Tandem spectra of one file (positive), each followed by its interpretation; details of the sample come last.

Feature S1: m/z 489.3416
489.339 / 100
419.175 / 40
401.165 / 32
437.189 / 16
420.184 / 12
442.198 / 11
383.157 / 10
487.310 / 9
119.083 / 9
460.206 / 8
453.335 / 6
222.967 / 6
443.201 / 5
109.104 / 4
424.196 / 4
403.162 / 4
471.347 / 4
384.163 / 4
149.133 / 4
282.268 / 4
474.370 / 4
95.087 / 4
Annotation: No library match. No confident formula. Small ions: 149.133 C11H17+. Eluted at 342 s.

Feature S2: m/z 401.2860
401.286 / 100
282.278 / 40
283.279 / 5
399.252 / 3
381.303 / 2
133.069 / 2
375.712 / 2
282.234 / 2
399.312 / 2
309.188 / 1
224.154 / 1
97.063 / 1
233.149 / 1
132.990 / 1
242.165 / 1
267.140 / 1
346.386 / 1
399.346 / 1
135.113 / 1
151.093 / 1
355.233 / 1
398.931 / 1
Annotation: Ion formula probably C20H42NaO6+. Another ion of the same compound would help confirm this. Eluted at 343 s.

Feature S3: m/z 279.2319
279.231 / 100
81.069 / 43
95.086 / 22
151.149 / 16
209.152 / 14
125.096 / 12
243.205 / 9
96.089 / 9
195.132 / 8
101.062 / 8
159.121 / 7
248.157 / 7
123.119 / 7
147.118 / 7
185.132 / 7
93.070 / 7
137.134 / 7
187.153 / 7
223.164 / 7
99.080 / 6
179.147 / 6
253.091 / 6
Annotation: Composition C18H31O2+; not identified further. Eluted at 345 s.

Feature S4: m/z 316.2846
316.285 / 100 precursor
106.086 / 99 C4H12NO2+
255.230 / 40 C16H31O2+ (loss of C2H7NO)
88.075 / 39 C4H10NO+
298.272 / 14
107.089 / 9
125.093 / 5
106.064 / 4
257.097 / 3
287.164 / 3
314.163 / 3
111.079 / 3
171.114 / 3
207.171 / 3
104.072 / 3
247.174 / 3
271.218 / 3
282.285 / 2
257.151 / 2
173.093 / 2
199.113 / 2
250.245 / 2
Annotation: Likely formula C18H37NO3 ([M+H]+, ion C18H38NO3+). A better scan would help confirm this. Confidence 0.86. Eluted at 347 s.
Candidates for C18H37NO3 [M+H]+, with the chance of each: N,N-bis(2-hydroxyethyl)tetradecanamide, CCCCCCCCCCCCCC(=O)N(CCO)CCO 0.38; other 0.62

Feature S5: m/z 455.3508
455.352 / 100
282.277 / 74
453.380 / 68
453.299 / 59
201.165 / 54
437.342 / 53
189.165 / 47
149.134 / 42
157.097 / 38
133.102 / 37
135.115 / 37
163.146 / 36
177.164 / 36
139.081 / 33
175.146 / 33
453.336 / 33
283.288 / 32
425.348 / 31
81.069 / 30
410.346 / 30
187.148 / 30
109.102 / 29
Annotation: Composition C30H47O3+; not identified further. Eluted at 347 s.

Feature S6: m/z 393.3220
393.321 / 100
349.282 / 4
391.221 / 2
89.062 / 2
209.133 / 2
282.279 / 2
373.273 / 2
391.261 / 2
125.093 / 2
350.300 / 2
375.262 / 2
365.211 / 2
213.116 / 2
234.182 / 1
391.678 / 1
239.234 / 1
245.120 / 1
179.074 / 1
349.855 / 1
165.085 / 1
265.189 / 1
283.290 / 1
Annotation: Ion formula probably C21H45O6+. The call may need more than this one scan. Eluted at 352 s.

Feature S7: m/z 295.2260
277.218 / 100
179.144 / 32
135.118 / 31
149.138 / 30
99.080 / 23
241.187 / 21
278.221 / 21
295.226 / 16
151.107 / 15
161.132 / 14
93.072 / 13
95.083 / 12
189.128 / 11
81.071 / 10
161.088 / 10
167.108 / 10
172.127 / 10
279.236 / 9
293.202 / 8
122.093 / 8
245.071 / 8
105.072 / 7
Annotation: Composition C18H31O3+; not identified further. Eluted at 353 s.

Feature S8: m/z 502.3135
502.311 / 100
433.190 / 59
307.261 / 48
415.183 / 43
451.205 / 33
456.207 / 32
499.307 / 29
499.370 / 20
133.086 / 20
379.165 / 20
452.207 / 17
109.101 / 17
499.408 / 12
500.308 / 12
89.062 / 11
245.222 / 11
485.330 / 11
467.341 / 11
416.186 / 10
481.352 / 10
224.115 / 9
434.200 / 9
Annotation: Ion formula probably C27H45NNaO6+. A better scan would help confirm this. Much of the strong signal is not assigned to this ion. Eluted at 354 s.

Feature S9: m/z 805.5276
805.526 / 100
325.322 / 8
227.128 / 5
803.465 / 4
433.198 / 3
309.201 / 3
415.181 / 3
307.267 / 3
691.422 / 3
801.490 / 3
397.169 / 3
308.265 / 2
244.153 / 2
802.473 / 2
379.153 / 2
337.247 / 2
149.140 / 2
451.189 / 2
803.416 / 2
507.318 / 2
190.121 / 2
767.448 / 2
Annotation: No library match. No confident formula. Small ions: 149.140 C5H17N4O+. Eluted at 356 s.

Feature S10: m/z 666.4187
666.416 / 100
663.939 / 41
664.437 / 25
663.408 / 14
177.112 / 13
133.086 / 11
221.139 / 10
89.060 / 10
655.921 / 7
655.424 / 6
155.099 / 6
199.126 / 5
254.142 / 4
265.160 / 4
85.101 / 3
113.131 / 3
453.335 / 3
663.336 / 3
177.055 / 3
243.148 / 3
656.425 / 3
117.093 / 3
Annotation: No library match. No confident formula. Small ions: 133.086 C6H13O3+, 89.060 C4H9O2+, 85.101 C6H13+. Commonly read as 133.086 (polyethylene glycol unit), 89.060 (polyethylene glycol unit), though other structures fit. Eluted at 357 s.

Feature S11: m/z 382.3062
144.076 / 100 C5H10N3O2+
382.306 / 35 precursor
341.215 / 11
359.225 / 11
127.051 / 10 C5H7N2O2+
145.078 / 5
367.293 / 3
360.228 / 3
365.281 / 3
342.218 / 2
Annotation: Ion formula probably C21H40N3O3+. A better scan would help confirm this. Confidence 0.79. Eluted at 360 s.

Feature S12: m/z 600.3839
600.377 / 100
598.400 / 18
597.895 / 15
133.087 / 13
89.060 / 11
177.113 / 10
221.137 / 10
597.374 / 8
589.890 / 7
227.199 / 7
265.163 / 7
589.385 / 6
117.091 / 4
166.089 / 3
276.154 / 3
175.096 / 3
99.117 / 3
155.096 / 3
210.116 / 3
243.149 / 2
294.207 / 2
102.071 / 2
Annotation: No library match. No confident formula. Small ions: 99.117 C7H15+, 89.060 C4H9O2+. Commonly read as 89.060 (polyethylene glycol unit), though other structures fit. Eluted at 360 s.

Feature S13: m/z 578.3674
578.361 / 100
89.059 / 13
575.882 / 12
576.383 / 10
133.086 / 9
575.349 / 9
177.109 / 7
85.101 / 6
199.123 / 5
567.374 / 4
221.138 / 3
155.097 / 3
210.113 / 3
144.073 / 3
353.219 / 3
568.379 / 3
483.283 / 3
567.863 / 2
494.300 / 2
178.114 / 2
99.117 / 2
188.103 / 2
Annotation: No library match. No confident formula. Small ions: 133.086 C6H13O3+, 99.117 C7H15+, 89.059 C4H9O2+, 85.101 C6H13+. Commonly read as 133.086 (polyethylene glycol unit), 89.059 (polyethylene glycol unit), though other structures fit. Eluted at 361 s.

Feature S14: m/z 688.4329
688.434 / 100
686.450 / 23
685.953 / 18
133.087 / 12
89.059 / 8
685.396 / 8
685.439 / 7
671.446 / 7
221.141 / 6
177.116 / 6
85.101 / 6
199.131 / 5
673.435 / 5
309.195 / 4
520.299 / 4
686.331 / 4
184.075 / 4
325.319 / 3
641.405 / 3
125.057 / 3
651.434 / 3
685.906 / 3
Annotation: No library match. No confident formula. Small ions: 89.059 C4H9O2+, 85.101 C6H13+. Commonly read as 89.059 (polyethylene glycol unit), though other structures fit. Eluted at 361 s.

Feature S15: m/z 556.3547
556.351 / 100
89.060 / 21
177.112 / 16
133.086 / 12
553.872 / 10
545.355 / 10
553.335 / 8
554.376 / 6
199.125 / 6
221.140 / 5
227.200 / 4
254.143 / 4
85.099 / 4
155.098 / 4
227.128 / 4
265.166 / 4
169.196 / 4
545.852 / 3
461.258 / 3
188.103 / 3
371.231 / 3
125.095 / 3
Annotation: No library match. No confident formula. Small ions: 133.086 C6H13O3+, 89.060 C4H9O2+. Commonly read as 133.086 (polyethylene glycol unit), 89.060 (polyethylene glycol unit), though other structures fit. Eluted at 362 s.

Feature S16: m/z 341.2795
131.081 / 100 C5H11N2O2+
341.280 / 73 precursor
114.054 / 59
339.339 / 6
254.248 / 4 C16H32NO+ (loss of C3H5NO2)
113.068 / 4
185.030 / 4
89.063 / 3
132.080 / 3
96.091 / 3
170.808 / 3
95.043 / 3
279.224 / 3
290.137 / 3
318.680 / 3
339.217 / 3
145.102 / 2
109.099 / 2
123.107 / 2
323.273 / 2
106.034 / 2
146.105 / 2
Annotation: Likely formula C19H36N2O3 ([M+H]+, ion C19H37N2O3+). A better scan would help confirm this. Confidence 0.75. Eluted at 363 s.

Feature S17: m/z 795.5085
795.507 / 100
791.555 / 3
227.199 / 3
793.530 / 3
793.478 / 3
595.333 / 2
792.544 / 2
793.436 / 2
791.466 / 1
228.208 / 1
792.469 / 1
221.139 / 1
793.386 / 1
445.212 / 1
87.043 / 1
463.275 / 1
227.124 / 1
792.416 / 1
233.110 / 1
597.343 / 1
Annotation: Composition C38H76NaO15+; not identified further. Another ion of the same compound would help confirm this. Eluted at 364 s.

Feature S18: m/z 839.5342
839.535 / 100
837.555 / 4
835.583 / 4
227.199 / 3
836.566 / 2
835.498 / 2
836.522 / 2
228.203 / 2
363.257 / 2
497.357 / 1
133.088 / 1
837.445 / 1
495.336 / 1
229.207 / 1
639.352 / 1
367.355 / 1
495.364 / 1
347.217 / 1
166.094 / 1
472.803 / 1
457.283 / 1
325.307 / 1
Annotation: Ion formula probably C40H80NaO16+. Another ion of the same compound would help confirm this. Eluted at 364 s.

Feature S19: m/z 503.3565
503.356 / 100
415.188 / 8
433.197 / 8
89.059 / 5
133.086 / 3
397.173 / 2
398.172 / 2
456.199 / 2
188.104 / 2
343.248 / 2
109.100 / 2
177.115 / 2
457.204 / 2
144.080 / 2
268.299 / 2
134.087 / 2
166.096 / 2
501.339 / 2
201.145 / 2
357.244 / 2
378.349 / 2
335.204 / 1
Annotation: Ion formula probably C25H52NaO8+. Another ion of the same compound would help confirm this. Eluted at 364 s.

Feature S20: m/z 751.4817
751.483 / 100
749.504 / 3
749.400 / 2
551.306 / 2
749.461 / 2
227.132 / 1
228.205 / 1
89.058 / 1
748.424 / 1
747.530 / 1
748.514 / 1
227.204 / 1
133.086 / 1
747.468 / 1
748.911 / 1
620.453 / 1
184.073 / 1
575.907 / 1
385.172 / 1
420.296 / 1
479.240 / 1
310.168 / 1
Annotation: Ion formula probably C36H72NaO14+. A better scan would help confirm this. Eluted at 364 s.

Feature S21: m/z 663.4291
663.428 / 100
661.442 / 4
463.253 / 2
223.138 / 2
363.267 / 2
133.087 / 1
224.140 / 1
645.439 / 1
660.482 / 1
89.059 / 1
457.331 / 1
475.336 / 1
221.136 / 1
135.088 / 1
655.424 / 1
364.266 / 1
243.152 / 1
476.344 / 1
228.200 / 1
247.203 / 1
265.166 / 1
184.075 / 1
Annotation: Ion formula probably C32H64NaO12+. Another ion of the same compound would help confirm this. Eluted at 365 s.

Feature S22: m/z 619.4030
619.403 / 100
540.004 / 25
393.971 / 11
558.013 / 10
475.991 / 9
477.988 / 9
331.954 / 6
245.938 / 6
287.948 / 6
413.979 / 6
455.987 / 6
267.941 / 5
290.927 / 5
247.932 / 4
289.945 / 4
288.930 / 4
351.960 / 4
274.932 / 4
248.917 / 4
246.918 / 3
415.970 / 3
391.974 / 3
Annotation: Ion formula probably C30H60NaO11+. A better scan would help confirm this. Eluted at 365 s.
